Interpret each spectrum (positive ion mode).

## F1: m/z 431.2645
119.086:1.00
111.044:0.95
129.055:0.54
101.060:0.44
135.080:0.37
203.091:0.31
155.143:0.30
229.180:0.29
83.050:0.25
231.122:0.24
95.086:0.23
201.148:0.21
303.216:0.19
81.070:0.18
Ion C22H39O8+, likely [M+H]+ of C22H38O8; structure open. Estimated probability 0.78. RT 4.9 min.
Peak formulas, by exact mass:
- 303.216: C16H31O5+
- 231.122: C11H19O5+
- 229.180: C13H25O3+
- 203.091: C9H15O5+
- 201.148: C11H21O3+
- 155.143: C10H19O+
- 135.080: C9H11O+
- 129.055: C6H9O3+
- 119.086: C9H11+
- 111.044: C6H7O2+
- 101.060: C5H9O2+
- 95.086: C7H11+
- 83.050: C5H7O+
- 81.070: C6H9+

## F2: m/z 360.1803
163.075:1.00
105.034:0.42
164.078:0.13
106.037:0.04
Tentatively Di(propylene glycol) dibenzoate, CC(COCC(C)OC(=O)c1ccccc1)OC(=O)c1ccccc1 (C20H22O5, [M+NH4]+). Class: Benzene and substituted derivatives. Estimated probability 0.63. RT 5.3 min.
Peak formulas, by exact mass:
- 163.075: C10H11O2+
- 105.034: C7H5O+
Chance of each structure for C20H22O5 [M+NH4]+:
- Di(propylene glycol) dibenzoate, CC(COCC(C)OC(=O)c1ccccc1)OC(=O)c1ccccc1: 0.63
- 2-(2-benzoyloxypropoxy)propyl benzoate, CC(COC(=O)c1ccccc1)OCC(C)OC(=O)c1ccccc1: 0.14
- 2-(1-benzoyloxypropan-2-yloxy)propyl benzoate, CC(COC(=O)c1ccccc1)OC(C)COC(=O)c1ccccc1: 0.06
- 3-(3-benzoyloxypropoxy)propyl benzoate, O=C(OCCCOCCCOC(=O)c1ccccc1)c1ccccc1: 0.04
- not listed: 0.13

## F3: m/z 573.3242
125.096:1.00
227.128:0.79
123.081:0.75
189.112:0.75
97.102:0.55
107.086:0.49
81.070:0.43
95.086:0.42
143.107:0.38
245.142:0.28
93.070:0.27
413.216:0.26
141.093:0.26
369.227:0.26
Candidate ion formulas, none certain: C29H49O11+, score 0.50; C27H50NaO11+, score 0.20. Assuming C29H49O11+: peaks explained: 413.216 C21H33O8+, 369.227 C20H33O6+, 227.128 C12H19O4+, 189.112 C9H17O4+, 143.107 C8H15O2+, 107.086 C8H11+, 97.102 C7H13+, 95.086 C7H11+, 93.070 C7H9+, 81.070 C6H9+. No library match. RT 4.7 min.

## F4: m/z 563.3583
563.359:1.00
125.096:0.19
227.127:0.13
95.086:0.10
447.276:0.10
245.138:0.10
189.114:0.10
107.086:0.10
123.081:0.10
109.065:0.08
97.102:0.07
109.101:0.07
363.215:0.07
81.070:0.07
Candidate ion formulas, none certain: C32H51O8+, score 0.88; C33H47N4O4+, score 0.10. Assuming C32H51O8+: peaks explained: 447.276 C26H39O6+, 245.138 C12H21O5+, 227.127 C12H19O4+, 109.101 C8H13+, 109.065 C7H9O+, 107.086 C8H11+, 97.102 C7H13+, 95.086 C7H11+, 81.070 C6H9+. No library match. RT 4.8 min.

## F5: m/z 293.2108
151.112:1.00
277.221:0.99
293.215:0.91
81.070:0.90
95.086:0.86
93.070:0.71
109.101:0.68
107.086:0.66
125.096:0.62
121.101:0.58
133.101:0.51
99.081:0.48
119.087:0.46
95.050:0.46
Low-mass fragments fit 133.101 C10H13+, 121.101 C9H13+, 109.101 C8H13+, 107.086 C8H11+, 99.081 C6H11O+, 95.086 C7H11+, 95.050 C6H7O+, 93.070 C7H9+, 81.070 C6H9+. No confident formula. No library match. RT 4.8 min.

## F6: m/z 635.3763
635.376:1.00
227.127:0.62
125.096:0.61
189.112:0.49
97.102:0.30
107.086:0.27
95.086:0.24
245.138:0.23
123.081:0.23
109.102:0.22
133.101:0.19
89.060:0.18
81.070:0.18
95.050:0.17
Low-mass fragments fit 133.101 C10H13+, 109.102 C8H13+, 107.086 C8H11+, 97.102 C7H13+, 95.086 C7H11+, 95.050 C6H7O+, 89.060 C4H9O2+, 81.070 C6H9+. Candidate ion formulas, none certain: C33H56NaO10+, score 0.08. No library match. RT 4.7 min.

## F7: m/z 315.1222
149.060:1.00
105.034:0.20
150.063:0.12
Likely Diethylene glycol dibenzoate, O=C(OCCOCCOC(=O)c1ccccc1)c1ccccc1 or a close isomer (C18H18O5, [M+H]+). Estimated probability 0.89. RT 5.0 min.
Peak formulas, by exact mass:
- 149.060: C9H9O2+
- 105.034: C7H5O+
Chance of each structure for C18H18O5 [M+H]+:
- Diethylene glycol dibenzoate, O=C(OCCOCCOC(=O)c1ccccc1)c1ccccc1: 0.42
- not listed: 0.58

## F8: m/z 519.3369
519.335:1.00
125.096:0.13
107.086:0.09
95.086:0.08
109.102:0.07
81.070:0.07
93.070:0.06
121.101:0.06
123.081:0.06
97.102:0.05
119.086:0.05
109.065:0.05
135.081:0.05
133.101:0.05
Low-mass fragments fit 133.101 C10H13+, 121.101 C9H13+, 119.086 C9H11+, 109.102 C8H13+, 109.065 C7H9O+, 107.086 C8H11+, 97.102 C7H13+, 95.086 C7H11+, 93.070 C7H9+, 81.070 C6H9+. Candidate ion formulas, none certain: C36H43N2O+, score 0.24; C34H48O2P+, score 0.10. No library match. RT 4.8 min.

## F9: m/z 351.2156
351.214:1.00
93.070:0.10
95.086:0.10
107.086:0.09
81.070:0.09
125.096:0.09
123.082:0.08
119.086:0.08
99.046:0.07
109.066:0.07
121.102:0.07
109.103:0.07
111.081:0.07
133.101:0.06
Tentative composition C18H32NaO5+. Estimated probability 0.58. RT 4.7 min.
Peak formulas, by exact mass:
- 351.214: C18H32NaO5+ precursor
- 133.101: C10H13+
- 121.102: C9H13+
- 119.086: C9H11+
- 111.081: C7H11O+
- 107.086: C8H11+
- 95.086: C7H11+
- 93.070: C7H9+
- 81.070: C6H9+

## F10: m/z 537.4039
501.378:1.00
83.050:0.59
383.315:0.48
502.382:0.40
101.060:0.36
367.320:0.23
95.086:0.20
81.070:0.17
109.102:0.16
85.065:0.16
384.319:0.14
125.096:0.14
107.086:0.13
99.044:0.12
Low-mass fragments fit 109.102 C8H13+, 107.086 C8H11+, 101.060 C5H9O2+, 99.044 C5H7O2+, 95.086 C7H11+, 85.065 C5H9O+, 83.050 C5H7O+, 81.070 C6H9+. No confident formula. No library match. RT 5.1 min.

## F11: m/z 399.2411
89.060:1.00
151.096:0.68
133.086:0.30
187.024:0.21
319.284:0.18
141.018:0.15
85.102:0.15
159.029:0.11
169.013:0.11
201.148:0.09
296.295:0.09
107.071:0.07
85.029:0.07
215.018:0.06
[M+H]+ of C18H38O7S; a weak lead is 2-[2-(2-dodecoxyethoxy)ethoxy]ethyl hydrogen sulfate, CCCCCCCCCCCCOCCOCCOCCOS(=O)(=O)O or something close to it. Estimated probability 0.61. RT 5.4 min.
Peak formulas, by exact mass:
- 319.284: C18H39O4+ (loss of SO3)
- 201.148: C11H21O3+
- 159.029: C6H7O5+
- 151.096: C6H15O4+
- 141.018: C6H5O4+
- 133.086: C6H13O3+
- 107.071: C4H11O3+
- 89.060: C4H9O2+
- 85.102: C6H13+
- 85.029: C4H5O2+
Chance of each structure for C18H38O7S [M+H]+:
- 2-[2-(2-dodecoxyethoxy)ethoxy]ethyl hydrogen sulfate, CCCCCCCCCCCCOCCOCCOCCOS(=O)(=O)O: 0.61
- not listed: 0.39

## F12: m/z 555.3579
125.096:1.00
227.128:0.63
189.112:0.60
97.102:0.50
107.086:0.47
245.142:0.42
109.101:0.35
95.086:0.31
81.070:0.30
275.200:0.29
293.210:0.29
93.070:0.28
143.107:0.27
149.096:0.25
Low-mass fragments fit 109.101 C8H13+, 107.086 C8H11+, 97.102 C7H13+, 95.086 C7H11+, 93.070 C7H9+, 81.070 C6H9+. Candidate ion formulas, none certain: C28H51N4O5S+, score 0.23. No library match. RT 4.8 min.

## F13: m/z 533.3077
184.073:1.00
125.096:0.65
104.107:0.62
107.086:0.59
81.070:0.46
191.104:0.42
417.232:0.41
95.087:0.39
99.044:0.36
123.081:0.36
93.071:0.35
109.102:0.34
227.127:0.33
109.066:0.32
Low-mass fragments fit 109.102 C8H13+, 107.086 C8H11+, 104.107 C5H14NO+, 99.044 C5H7O2+, 81.070 C6H9+. No confident formula. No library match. RT 4.6 min.

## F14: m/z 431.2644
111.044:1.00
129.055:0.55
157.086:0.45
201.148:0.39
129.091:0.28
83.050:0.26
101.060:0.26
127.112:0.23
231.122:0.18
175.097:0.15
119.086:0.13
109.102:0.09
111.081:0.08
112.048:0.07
Ion C22H39O8+, likely [M+H]+ of C22H38O8; structure open. Estimated probability 0.76. RT 5.0 min.
Peak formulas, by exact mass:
- 231.122: C11H19O5+
- 201.148: C11H21O3+
- 175.097: C8H15O4+
- 157.086: C8H13O3+
- 129.091: C7H13O2+
- 129.055: C6H9O3+
- 127.112: C8H15O+
- 119.086: C9H11+
- 111.081: C7H11O+
- 111.044: C6H7O2+
- 109.102: C8H13+
- 101.060: C5H9O2+
- 83.050: C5H7O+

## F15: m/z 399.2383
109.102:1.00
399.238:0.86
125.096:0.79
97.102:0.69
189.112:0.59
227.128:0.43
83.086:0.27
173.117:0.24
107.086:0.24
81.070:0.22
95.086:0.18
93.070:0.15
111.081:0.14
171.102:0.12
Ion C21H35O7+, likely [M+H]+ of C21H34O7; structure open. Estimated probability 0.73. RT 5.1 min.
Peak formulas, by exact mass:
- 399.238: C21H35O7+ precursor
- 227.128: C12H19O4+
- 189.112: C9H17O4+
- 173.117: C9H17O3+
- 171.102: C9H15O3+
- 111.081: C7H11O+
- 109.102: C8H13+
- 107.086: C8H11+
- 97.102: C7H13+
- 95.086: C7H11+
- 93.070: C7H9+
- 83.086: C6H11+
- 81.070: C6H9+

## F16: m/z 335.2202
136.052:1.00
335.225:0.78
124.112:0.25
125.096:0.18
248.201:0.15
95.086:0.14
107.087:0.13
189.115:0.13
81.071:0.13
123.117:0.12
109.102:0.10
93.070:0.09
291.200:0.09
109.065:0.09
Low-mass fragments fit 124.112 C8H14N+, 123.117 C9H15+, 109.102 C8H13+, 109.065 C7H9O+, 95.086 C7H11+, 93.070 C7H9+, 81.071 C6H9+. No confident formula. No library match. RT 4.7 min.

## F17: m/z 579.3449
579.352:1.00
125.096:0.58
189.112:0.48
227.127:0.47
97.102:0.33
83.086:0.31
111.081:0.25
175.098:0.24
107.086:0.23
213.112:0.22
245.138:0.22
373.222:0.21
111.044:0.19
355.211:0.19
Low-mass fragments fit 111.081 C7H11O+, 111.044 C6H7O2+, 107.086 C8H11+, 97.102 C7H13+, 83.086 C6H11+. No confident formula. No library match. RT 4.6 min.

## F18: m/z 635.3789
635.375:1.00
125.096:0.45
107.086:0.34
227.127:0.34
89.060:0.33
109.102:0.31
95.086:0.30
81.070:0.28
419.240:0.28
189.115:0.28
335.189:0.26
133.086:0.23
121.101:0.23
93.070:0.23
Low-mass fragments fit 121.101 C9H13+, 109.102 C8H13+, 107.086 C8H11+, 95.086 C7H11+, 93.070 C7H9+, 89.060 C4H9O2+, 81.070 C6H9+. No confident formula. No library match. RT 4.9 min.

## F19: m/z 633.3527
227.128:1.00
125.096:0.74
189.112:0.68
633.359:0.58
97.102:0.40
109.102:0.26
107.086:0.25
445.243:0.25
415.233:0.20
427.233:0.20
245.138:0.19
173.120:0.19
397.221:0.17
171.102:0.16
Low-mass fragments fit 109.102 C8H13+, 107.086 C8H11+, 97.102 C7H13+. No confident formula. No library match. RT 4.7 min.

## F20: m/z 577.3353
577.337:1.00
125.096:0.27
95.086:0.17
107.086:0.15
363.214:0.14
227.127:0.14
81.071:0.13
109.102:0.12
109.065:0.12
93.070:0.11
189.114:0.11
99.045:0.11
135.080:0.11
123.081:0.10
Low-mass fragments fit 109.102 C8H13+, 109.065 C7H9O+, 107.086 C8H11+, 99.045 C5H7O2+, 95.086 C7H11+, 93.070 C7H9+, 81.071 C6H9+. No confident formula. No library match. RT 4.9 min.

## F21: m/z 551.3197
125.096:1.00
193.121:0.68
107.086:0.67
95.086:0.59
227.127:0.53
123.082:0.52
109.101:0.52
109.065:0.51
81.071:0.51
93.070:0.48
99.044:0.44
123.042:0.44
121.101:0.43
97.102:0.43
Low-mass fragments fit 121.101 C9H13+, 109.101 C8H13+, 109.065 C7H9O+, 107.086 C8H11+, 99.044 C5H7O2+, 97.102 C7H13+, 95.086 C7H11+, 93.070 C7H9+. No confident formula. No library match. RT 4.7 min.

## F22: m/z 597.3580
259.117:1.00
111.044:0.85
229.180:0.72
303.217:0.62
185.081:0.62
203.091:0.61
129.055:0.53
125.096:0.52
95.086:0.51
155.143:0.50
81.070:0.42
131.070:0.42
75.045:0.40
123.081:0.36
Low-mass fragments fit 111.044 C6H7O2+, 95.086 C7H11+, 81.070 C6H9+, 75.045 C3H7O2+. Candidate ion formulas, none certain: C27H53N2O12+, score 0.37. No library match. RT 4.6 min.

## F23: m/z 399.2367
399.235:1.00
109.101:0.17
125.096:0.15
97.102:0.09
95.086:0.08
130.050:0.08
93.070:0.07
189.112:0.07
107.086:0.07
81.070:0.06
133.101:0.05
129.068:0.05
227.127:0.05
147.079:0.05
Low-mass fragments fit 133.101 C10H13+, 130.050 C5H8NO3+, 109.101 C8H13+, 107.086 C8H11+, 97.102 C7H13+, 95.086 C7H11+, 93.070 C7H9+, 81.070 C6H9+. No confident formula. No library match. RT 4.8 min.

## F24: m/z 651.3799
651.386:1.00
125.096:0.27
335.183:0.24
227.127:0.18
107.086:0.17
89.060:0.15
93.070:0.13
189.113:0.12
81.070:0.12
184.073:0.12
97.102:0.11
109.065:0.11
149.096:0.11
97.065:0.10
Low-mass fragments fit 109.065 C7H9O+, 107.086 C8H11+, 97.102 C7H13+, 97.065 C6H9O+, 93.070 C7H9+, 89.060 C4H9O2+, 81.070 C6H9+. No confident formula. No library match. RT 4.6 min.

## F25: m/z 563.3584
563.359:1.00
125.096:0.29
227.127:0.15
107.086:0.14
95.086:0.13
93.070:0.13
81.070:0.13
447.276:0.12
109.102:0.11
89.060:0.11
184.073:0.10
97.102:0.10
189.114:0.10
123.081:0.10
Candidate ion formulas, none certain: C32H51O8+, score 0.78. Assuming C32H51O8+: main product ions: 447.276 C26H39O6+, 227.127 C12H19O4+, 109.102 C8H13+, 107.086 C8H11+, 97.102 C7H13+, 95.086 C7H11+, 93.070 C7H9+, 81.070 C6H9+. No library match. RT 5.0 min.

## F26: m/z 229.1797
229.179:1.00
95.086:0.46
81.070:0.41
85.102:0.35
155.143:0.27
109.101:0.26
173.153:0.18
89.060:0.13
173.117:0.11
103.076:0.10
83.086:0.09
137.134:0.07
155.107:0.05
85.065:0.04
Probably MG 10:0, C13H26O4, as [M+H-H2O]+. Estimated probability 0.74. RT 4.7 min.
Peak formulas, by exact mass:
- 229.179: C13H25O3+ precursor
- 173.153: C10H21O2+ (loss of C3H4O)
- 173.117: C9H17O3+ (loss of C4H8)
- 155.143: C10H19O+ (loss of C3H6O2)
- 155.107: C9H15O2+ (loss of C4H10O)
- 109.101: C8H13+
- 103.076: C5H11O2+
- 95.086: C7H11+
- 85.102: C6H13+
- 85.065: C5H9O+
- 83.086: C6H11+
- 81.070: C6H9+

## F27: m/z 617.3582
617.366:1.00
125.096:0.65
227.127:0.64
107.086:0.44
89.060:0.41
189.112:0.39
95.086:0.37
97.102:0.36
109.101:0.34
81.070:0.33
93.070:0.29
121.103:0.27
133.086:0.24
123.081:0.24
Low-mass fragments fit 109.101 C8H13+, 107.086 C8H11+, 97.102 C7H13+, 95.086 C7H11+, 93.070 C7H9+, 89.060 C4H9O2+, 81.070 C6H9+. No confident formula. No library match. RT 5.0 min.

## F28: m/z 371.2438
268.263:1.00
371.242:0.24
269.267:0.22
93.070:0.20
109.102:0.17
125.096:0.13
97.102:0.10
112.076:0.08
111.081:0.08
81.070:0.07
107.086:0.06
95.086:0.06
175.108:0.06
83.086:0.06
Ion C20H35O6+, likely [M+H]+ of C20H34O6; structure open. Some main peaks are unassigned, so the spectrum may be mixed. RT 5.0 min.

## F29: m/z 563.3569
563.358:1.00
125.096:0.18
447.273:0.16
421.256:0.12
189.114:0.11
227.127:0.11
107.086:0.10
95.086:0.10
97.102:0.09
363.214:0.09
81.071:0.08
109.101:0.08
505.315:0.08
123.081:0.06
Tentative composition C30H52NaO8+. This spectrum alone may not be enough to confirm it. Estimated probability 0.56. RT 4.9 min.
Peak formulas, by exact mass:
- 563.358: C30H52NaO8+ precursor
- 447.273: C24H40NaO6+
- 421.256: C22H38NaO6+
- 363.214: C19H32NaO5+
- 227.127: C12H19O4+
- 109.101: C8H13+
- 107.086: C8H11+
- 97.102: C7H13+
- 95.086: C7H11+
- 81.071: C6H9+

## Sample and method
Source: Homo sapiens
Acquired on: Q Exactive
This injection: material: skin swab
Data set: Wide MS Course Group 5 Person 1 through 2
Repository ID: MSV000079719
